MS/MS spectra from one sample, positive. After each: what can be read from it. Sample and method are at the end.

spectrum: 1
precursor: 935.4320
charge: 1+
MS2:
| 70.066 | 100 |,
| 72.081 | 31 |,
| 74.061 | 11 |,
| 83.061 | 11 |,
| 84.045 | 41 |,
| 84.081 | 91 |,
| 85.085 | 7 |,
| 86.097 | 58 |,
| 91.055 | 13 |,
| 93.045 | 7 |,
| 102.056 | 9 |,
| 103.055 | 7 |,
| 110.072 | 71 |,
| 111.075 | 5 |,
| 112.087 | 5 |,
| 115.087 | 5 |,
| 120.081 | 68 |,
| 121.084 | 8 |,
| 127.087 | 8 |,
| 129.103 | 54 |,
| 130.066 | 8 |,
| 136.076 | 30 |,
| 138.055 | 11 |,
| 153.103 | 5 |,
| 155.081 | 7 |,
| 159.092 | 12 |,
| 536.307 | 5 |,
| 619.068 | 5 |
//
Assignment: Fragments with one fitting formula: 159.092 C10H11N2+, 136.076 C8H10NO+, 130.066 C9H8N+, 129.103 C6H13N2O+, 120.081 C8H10N+, 115.087 C5H11N2O+, 112.087 C5H10N3+, 110.072 C5H8N3+, 103.055 C8H7+, 102.056 C4H8NO2+, 93.045 C5H5N2+, 91.055 C7H7+, 86.097 C5H12N+, 84.081 C5H10N+, 84.045 C4H6NO+, 83.061 C4H7N2+, 74.061 C3H8NO+, 72.081 C4H10N+, 70.066 C4H8N+. Often a marker: 136.076 (tyrosine immonium), 120.081 (phenylalanine immonium), 110.072 (histidine immonium); isomers are possible. tR 2.4 min.

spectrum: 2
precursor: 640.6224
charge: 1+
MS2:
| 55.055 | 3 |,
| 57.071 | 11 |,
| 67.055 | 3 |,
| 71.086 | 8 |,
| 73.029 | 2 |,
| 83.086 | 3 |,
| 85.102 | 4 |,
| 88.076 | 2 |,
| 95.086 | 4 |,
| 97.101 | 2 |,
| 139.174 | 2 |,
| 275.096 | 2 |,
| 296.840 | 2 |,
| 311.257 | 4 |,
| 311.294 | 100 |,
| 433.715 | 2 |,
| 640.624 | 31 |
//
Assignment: Fragments with one fitting formula: 71.086 C5H11+, 57.071 C4H9+. tR 5.3 min.

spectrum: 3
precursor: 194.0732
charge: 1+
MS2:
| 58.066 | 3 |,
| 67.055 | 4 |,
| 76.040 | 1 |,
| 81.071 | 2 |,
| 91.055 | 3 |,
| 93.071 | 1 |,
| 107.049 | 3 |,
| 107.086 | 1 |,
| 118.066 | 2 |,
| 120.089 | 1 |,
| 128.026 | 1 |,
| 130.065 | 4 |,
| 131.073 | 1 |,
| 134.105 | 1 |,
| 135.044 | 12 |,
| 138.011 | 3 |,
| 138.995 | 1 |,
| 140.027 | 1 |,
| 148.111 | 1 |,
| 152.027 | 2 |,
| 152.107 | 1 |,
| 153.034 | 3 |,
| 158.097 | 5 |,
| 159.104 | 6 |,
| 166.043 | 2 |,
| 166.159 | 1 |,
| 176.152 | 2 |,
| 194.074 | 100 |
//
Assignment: Tentative composition C11H13ClN+. Possibly formed in the source. tR 2.5 min.
Peaks: 58.066 = C3H8N+ (loss of C8H5Cl) | 67.055 = C5H7+ (loss of C6H6ClN) | 81.071 = C6H9+ (loss of C5H4ClN) | 91.055 = C7H7+ (loss of C4H6ClN) | 93.071 = C7H9+ (loss of C4H4ClN) | 107.086 = C8H11+ (loss of C3H2ClN) | 118.066 = C8H8N+ (loss of C3H5Cl) | 128.026 = C6H7ClN+ (loss of C5H6) | 130.065 = C9H8N+ (loss of C2H5Cl) | 138.011 = C7H5ClN+ (loss of C4H8) | 140.027 = C7H7ClN+ (loss of C4H6) | 152.027 = C8H7ClN+ (loss of C3H6) | 153.034 = C8H8ClN+• | 158.097 = C11H12N+ (loss of HCl) | 159.104 = C11H13N+• | 166.043 = C9H9ClN+ (loss of C2H4) | 194.074 = C11H13ClN+ precursor

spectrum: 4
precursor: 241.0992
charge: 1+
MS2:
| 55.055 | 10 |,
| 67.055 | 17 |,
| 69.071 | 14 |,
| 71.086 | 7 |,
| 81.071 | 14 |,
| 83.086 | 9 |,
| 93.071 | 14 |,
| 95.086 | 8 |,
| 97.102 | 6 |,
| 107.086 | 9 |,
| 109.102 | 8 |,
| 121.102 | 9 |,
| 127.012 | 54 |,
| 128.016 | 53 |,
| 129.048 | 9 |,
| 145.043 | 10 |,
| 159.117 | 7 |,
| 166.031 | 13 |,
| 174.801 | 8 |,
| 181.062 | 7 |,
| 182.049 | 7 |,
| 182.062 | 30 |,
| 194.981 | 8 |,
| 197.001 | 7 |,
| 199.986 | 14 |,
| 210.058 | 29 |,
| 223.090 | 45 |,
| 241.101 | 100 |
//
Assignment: Mass differences fit H2O to 223.090, CH5N to 210.058. Fragments with one fitting formula: 121.102 C9H13+, 109.102 C8H13+, 107.086 C8H11+, 97.102 C7H13+, 95.086 C7H11+, 93.071 C7H9+, 83.086 C6H11+, 81.071 C6H9+, 71.086 C5H11+, 69.071 C5H9+, 67.055 C5H7+, 55.055 C4H7+. tR 5.8 min.

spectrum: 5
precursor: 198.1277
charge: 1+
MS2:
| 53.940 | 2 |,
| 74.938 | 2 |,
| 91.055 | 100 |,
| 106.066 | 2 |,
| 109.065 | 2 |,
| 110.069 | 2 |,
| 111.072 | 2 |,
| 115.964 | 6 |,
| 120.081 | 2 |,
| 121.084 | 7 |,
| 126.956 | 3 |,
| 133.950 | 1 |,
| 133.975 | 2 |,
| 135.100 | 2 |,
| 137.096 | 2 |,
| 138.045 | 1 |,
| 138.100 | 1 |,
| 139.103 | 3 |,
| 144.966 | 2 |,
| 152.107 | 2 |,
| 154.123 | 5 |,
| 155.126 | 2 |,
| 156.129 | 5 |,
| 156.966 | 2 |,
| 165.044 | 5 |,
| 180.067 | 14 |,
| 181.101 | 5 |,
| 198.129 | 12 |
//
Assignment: Tentative composition C14H16N+. The call may need more than this one scan. tR 2.4 min.
Peaks: 91.055 = C7H7+ (loss of C7H9N) | 181.101 = C14H13+ (loss of NH3) | 198.129 = C14H16N+ precursor

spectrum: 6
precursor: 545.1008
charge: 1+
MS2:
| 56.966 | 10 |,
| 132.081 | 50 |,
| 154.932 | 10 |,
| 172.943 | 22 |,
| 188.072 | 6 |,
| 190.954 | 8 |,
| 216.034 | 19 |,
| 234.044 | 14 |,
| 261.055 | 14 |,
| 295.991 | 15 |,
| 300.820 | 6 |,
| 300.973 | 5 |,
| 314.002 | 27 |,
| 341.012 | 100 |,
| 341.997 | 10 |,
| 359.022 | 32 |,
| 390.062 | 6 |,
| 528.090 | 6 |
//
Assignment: Tentative formulas, best first: C14H28N4NaO13P2+, score 0.27. Fragments with one fitting formula: 132.081 C9H10N+. tR 1.3 min.

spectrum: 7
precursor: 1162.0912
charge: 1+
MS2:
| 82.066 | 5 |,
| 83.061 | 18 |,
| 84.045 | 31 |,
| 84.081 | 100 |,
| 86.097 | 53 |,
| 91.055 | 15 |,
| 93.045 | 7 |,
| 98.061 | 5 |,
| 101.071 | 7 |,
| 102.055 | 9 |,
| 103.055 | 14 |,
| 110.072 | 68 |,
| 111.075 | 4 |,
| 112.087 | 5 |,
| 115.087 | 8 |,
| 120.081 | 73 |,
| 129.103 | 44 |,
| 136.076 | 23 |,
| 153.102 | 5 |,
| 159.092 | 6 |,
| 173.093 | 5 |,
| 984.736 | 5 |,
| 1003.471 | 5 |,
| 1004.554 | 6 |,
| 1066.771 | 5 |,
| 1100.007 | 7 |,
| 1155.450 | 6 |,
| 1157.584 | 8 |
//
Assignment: Fragments with one fitting formula: 159.092 C10H11N2+, 129.103 C6H13N2O+, 120.081 C8H10N+, 115.087 C5H11N2O+, 110.072 C5H8N3+, 103.055 C8H7+, 102.055 C4H8NO2+, 101.071 C4H9N2O+, 93.045 C5H5N2+, 91.055 C7H7+, 86.097 C5H12N+, 84.081 C5H10N+, 84.045 C4H6NO+, 83.061 C4H7N2+. Often a marker: 120.081 (phenylalanine immonium), 110.072 (histidine immonium), 86.097 (leucine or isoleucine immonium); isomers are possible. tR 6.1 min.

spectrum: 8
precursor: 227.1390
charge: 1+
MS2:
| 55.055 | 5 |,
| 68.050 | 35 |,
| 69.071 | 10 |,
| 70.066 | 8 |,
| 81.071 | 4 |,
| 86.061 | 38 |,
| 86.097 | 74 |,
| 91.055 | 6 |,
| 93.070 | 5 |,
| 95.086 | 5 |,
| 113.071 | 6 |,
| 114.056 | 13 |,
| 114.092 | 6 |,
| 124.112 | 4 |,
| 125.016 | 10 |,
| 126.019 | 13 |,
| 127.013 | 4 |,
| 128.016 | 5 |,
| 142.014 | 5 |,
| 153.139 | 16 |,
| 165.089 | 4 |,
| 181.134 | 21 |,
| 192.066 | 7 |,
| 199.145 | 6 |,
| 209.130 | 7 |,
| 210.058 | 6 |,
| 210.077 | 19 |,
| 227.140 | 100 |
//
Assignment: [M+H]+ of C11H18N2O3; a weak lead is cyclo(L-Leu-L-4-Hyp), CC(C)CC1NC(=O)C2CC(O)CN2C1=O or something close to it. Likely class: Carboxylic acids and derivatives. tR 2.2 min.
Peaks: 55.055 = C4H7+ (loss of C7H12N2O3) | 68.050 = C4H6N+ (loss of C7H13NO3) | 69.071 = C5H9+ (loss of C6H10N2O3) | 70.066 = C4H8N+ (loss of C7H11NO3) | 81.071 = C6H9+ (loss of C5H10N2O3) | 86.061 = C4H8NO+ (loss of C7H11NO2) | 86.097 = C5H12N+ (loss of C6H7NO3) | 91.055 = C7H7+ (loss of C4H12N2O3) | 93.070 = C7H9+ (loss of C4H10N2O3) | 95.086 = C7H11+ (loss of C4H8N2O3) | 113.071 = C5H9N2O+ (loss of C6H10O2) | 114.056 = C5H8NO2+ (loss of C6H11NO) | 114.092 = C6H12NO+ (loss of C5H7NO2) | 124.112 = C8H14N+ (loss of C3H5NO3) | 126.019 = C5H4NO3+ (loss of C6H15N) | 153.139 = C9H17N2+ (loss of C2H2O3) | 181.134 = C10H17N2O+ (loss of CH2O2) | 199.145 = C10H19N2O2+ (loss of CO) | 209.130 = C11H17N2O2+ (loss of H2O) | 227.140 = C11H19N2O3+ precursor
Chance of each structure for C11H18N2O3 [M+H]+: 40% cyclo(L-Leu-L-4-Hyp), CC(C)CC1NC(=O)C2CC(O)CN2C1=O | 26% CC(C)CC1NC(=O)C2C(O)CCN2C1=O | 5% CCC(C)C1NC(=O)C2C(O)CCN2C1=O | 4% CCC(C)C1NC(=O)C2CCC(O)N2C1=O | 3% CC(C)CC1N=C(O)C2CCC(O)N2C1=O | 22% none of these

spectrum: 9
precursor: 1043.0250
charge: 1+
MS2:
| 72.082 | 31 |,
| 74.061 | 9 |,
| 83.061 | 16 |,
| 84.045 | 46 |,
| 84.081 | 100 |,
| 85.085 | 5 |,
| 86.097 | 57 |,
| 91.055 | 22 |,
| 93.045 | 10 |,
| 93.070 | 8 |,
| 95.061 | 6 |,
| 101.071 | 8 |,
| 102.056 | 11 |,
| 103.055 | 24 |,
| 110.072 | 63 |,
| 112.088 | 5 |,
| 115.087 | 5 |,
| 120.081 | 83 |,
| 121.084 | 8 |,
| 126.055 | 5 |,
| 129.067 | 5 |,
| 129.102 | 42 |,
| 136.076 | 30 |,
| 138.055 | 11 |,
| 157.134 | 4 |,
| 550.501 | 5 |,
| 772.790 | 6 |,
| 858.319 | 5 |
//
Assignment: Fragments with one fitting formula: 138.055 C7H8NO2+, 129.067 C5H9N2O2+, 120.081 C8H10N+, 112.088 C5H10N3+, 110.072 C5H8N3+, 103.055 C8H7+, 102.056 C4H8NO2+, 101.071 C4H9N2O+, 95.061 C5H7N2+, 93.070 C7H9+, 93.045 C5H5N2+, 91.055 C7H7+, 86.097 C5H12N+, 84.081 C5H10N+, 84.045 C4H6NO+, 83.061 C4H7N2+, 74.061 C3H8NO+, 72.082 C4H10N+. Often a marker: 120.081 (phenylalanine immonium), 110.072 (histidine immonium), 91.055 (benzyl or tropylium); isomers are possible. tR 6.0 min.

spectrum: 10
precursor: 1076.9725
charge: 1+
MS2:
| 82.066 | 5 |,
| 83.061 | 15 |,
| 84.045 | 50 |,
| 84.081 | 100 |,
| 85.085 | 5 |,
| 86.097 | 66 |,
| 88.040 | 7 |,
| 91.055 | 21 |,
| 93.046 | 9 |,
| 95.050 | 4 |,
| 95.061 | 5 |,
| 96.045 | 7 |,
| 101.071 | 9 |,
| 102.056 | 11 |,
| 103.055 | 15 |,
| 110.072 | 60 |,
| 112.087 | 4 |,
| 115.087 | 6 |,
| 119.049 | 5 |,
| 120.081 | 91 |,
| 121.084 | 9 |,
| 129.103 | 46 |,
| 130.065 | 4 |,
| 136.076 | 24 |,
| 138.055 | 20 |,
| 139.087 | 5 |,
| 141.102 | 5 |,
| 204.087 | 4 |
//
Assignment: Fragments with one fitting formula: 138.055 C7H8NO2+, 129.103 C6H13N2O+, 120.081 C8H10N+, 115.087 C5H11N2O+, 110.072 C5H8N3+, 103.055 C8H7+, 102.056 C4H8NO2+, 101.071 C4H9N2O+, 96.045 C5H6NO+, 95.061 C5H7N2+, 93.046 C5H5N2+, 91.055 C7H7+, 88.040 C3H6NO2+, 86.097 C5H12N+, 84.081 C5H10N+, 84.045 C4H6NO+, 83.061 C4H7N2+. Often a marker: 120.081 (phenylalanine immonium), 110.072 (histidine immonium), 91.055 (benzyl or tropylium); isomers are possible. tR 6.0 min.

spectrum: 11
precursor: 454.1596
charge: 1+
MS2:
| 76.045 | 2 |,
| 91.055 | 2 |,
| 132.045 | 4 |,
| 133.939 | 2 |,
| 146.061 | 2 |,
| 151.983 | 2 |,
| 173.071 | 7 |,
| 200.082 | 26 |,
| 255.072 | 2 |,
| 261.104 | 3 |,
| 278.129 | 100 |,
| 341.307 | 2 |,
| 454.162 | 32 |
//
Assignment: Tentative formulas, best first: C19H30NNaO8P+, score 0.33. Mass differences fit C6H8O6 to 278.129. tR 2.4 min.

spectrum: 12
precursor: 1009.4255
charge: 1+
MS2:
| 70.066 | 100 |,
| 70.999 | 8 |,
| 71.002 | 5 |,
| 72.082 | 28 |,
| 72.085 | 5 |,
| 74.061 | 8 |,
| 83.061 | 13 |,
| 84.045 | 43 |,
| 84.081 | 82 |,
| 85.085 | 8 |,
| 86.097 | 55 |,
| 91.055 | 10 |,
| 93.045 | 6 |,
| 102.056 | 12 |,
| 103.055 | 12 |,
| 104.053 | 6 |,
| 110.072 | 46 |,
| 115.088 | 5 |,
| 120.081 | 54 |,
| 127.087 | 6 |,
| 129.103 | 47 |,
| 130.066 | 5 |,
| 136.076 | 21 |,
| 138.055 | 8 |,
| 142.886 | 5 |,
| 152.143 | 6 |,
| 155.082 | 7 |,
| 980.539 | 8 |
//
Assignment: Fragments with one fitting formula: 152.143 C10H18N+, 138.055 C7H8NO2+, 136.076 C8H10NO+, 130.066 C9H8N+, 129.103 C6H13N2O+, 127.087 C6H11N2O+, 120.081 C8H10N+, 115.088 C5H11N2O+, 110.072 C5H8N3+, 103.055 C8H7+, 102.056 C4H8NO2+, 93.045 C5H5N2+, 91.055 C7H7+, 86.097 C5H12N+, 84.081 C5H10N+, 84.045 C4H6NO+, 83.061 C4H7N2+, 74.061 C3H8NO+, 72.082 C4H10N+, 70.066 C4H8N+. Often a marker: 136.076 (tyrosine immonium), 120.081 (phenylalanine immonium), 110.072 (histidine immonium); isomers are possible. tR 6.0 min.

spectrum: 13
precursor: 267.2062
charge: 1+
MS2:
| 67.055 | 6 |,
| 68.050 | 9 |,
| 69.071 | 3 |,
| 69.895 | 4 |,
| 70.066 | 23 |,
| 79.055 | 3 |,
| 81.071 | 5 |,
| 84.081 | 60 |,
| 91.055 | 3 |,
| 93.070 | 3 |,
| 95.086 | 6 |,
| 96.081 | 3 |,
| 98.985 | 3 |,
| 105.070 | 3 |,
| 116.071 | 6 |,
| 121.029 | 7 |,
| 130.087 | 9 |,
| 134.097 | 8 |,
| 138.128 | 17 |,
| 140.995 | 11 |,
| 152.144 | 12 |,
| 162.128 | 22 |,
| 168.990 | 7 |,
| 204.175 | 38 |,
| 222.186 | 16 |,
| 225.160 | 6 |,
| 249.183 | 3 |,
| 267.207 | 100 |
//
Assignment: Tentative composition C15H27N2O2+. tR 2.6 min.
Peaks: 67.055 = C5H7+ | 68.050 = C4H6N+ (loss of C11H21NO2) | 69.071 = C5H9+ (loss of C10H18N2O2) | 70.066 = C4H8N+ (loss of C11H19NO2) | 79.055 = C6H7+ (loss of C9H20N2O2) | 81.071 = C6H9+ (loss of C9H18N2O2) | 84.081 = C5H10N+ (loss of C10H17NO2) | 91.055 = C7H7+ (loss of C8H20N2O2) | 93.070 = C7H9+ (loss of C8H18N2O2) | 95.086 = C7H11+ (loss of C8H16N2O2) | 96.081 = C6H10N+ (loss of C9H17NO2) | 105.070 = C8H9+ (loss of C7H18N2O2) | 116.071 = C5H10NO2+ (loss of C10H17N) | 121.029 = C7H5O2+ (loss of C8H22N2) | 130.087 = C6H12NO2+ (loss of C9H15N) | 134.097 = C9H12N+ (loss of C6H15NO2) | 138.128 = C9H16N+ (loss of C6H11NO2) | 152.144 = C10H18N+ (loss of C5H9NO2) | 162.128 = C11H16N+ (loss of C4H11NO2) | 204.175 = C14H22N+ (loss of CH5NO2) | 222.186 = C14H24NO+ (loss of CH3NO) | 225.160 = C12H21N2O2+ (loss of C3H6) | 267.207 = C15H27N2O2+ precursor

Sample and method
Source: Mus musculus
Mass spectrometer: Q Exactive Plus
Study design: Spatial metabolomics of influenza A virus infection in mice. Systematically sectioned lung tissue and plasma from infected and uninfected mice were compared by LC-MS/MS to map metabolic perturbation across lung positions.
This injection: latitude and longitude as deposited: 35.19 N, 97.44 W; extract: methanol-water then dichloromethane-methanol; material: plasma; treatment: uninfected control; health: healthy; method: C8 reverse phase, positive polarity, ddMS2, Q Exactive Plus
Dataset: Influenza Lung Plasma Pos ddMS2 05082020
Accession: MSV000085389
